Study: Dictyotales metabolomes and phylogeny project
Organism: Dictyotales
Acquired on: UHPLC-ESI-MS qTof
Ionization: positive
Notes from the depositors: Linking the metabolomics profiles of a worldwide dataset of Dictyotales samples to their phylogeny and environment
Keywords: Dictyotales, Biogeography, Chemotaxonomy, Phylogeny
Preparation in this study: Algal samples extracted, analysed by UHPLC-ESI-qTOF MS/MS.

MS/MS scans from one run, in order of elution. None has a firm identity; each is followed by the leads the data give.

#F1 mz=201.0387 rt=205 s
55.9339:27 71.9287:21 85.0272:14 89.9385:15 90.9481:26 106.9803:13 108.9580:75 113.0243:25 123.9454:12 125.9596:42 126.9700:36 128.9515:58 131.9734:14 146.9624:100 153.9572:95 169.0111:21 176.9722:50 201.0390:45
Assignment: Reads as inorganic or metal-containing ion.

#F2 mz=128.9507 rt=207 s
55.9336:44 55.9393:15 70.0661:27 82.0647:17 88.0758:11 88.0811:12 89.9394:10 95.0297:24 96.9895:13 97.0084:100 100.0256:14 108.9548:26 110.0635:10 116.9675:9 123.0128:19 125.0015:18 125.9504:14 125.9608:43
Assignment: Not annotated.

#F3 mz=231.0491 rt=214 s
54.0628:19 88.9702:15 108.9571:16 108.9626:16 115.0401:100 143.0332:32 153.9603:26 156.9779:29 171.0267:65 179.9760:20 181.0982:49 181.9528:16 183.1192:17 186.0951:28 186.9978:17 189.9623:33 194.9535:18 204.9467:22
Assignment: Tentative composition C9H11O7+. A better scan would help confirm this. Much of the strong signal is not assigned to this ion.

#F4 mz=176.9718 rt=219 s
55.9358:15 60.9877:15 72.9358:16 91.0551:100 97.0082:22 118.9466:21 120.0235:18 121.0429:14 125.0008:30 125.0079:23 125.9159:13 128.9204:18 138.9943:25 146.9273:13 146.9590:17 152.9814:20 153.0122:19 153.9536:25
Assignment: Unknown.

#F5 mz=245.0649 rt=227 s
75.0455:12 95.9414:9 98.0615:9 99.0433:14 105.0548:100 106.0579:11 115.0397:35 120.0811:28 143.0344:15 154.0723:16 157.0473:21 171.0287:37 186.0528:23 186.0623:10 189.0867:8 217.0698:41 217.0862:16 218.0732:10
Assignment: Formula candidates: C10H13O7+ (47% of fragment height). If right, neutral C10H12O7, [M+H]+. If C10H13O7+: main product ions: 217.0698 C9H13O6+, 171.0287 C7H7O5+, 143.0344 C6H7O4+, 115.0397 C5H7O3+, 105.0548 C4H9O3+, 99.0433 C5H7O2+. Precursor loses CO to 217.0698.

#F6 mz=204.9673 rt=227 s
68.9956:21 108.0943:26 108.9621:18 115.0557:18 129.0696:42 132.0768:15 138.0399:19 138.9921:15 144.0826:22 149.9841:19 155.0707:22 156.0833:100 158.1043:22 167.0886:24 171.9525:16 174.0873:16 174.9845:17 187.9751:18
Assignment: Unassigned.

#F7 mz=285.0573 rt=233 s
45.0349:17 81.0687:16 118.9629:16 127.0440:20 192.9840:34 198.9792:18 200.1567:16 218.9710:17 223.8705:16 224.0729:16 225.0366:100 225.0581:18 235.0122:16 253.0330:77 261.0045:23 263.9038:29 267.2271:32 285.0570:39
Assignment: Precursor loses C2H4O2 to 225.0366.

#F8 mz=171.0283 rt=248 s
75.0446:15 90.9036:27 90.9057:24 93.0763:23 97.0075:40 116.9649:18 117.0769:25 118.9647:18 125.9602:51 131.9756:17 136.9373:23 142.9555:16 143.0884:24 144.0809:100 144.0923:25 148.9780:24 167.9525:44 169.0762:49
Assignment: Fragments with one fitting formula: 75.0446 C3H7O2+.
